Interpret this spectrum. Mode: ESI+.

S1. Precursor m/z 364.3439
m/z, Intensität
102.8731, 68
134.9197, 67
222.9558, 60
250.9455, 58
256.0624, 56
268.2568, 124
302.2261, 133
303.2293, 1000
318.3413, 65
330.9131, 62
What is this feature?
Composition C20H46NO4+; not identified further. This ion alone may not settle the call. Much of the strong signal is not assigned to this ion. It comes off at 404 s.

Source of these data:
Species: Homo sapiens
Instrument: LTQ Orbitrap Velos
Time: 48 h
Treatment: viral protein orf10 plasmid
Strain: HEK293T
Material: cells
Title: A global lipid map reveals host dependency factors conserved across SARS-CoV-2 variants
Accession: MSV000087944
